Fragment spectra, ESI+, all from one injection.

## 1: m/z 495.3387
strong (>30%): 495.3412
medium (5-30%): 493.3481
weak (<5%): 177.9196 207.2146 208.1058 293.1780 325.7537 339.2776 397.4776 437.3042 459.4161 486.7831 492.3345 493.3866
No confident formula. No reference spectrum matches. tR 444 s.

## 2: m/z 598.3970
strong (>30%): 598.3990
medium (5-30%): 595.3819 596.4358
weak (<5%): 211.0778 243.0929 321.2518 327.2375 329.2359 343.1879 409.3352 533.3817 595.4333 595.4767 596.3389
No confident formula. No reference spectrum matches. tR 461 s.

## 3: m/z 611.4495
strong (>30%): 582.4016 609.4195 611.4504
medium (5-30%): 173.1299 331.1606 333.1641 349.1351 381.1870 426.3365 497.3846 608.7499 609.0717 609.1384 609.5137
No confident formula. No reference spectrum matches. tR 475 s.

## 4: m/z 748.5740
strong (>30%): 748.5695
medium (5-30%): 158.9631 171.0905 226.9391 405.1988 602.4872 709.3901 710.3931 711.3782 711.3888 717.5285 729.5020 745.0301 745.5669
Best ion formula, uncertain: C42H79NNaO8+. Another ion of the same compound would help confirm this. tR 536 s.

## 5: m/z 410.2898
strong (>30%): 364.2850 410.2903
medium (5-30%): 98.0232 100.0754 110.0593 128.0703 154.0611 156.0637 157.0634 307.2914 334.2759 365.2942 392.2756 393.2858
Likely formula C23H39NO5 ([M+H]+, ion C23H40NO5+). tR 371 s.
Peaks:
- 98.0232 C4H4NO2+
- 100.0754 C5H10NO+
- 110.0593 C6H8NO+
- 128.0703 C6H10NO2+
- 334.2759 C21H36NO2+ (loss of C2H4O3)
- 364.2850 C22H38NO3+ (loss of CH2O2)
- 365.2942 C22H39NO3+•
- 393.2858 C23H39NO4+•
- 410.2903 C23H40NO5+ precursor

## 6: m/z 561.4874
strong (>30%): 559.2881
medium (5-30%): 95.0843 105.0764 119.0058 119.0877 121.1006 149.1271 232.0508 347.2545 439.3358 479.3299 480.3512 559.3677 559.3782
Best ion formula, uncertain: C36H65O4+. Much of the strong signal is not assigned to this ion. tR 414 s.

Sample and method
Organism listed for the study: Homo sapiens
MS platform: maXis
Preparation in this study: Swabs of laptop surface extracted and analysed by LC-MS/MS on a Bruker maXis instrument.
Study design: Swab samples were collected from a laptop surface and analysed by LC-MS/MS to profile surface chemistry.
Sample metadata: setting: laptop surface; material: laptop surface swab
Title: laptop v3
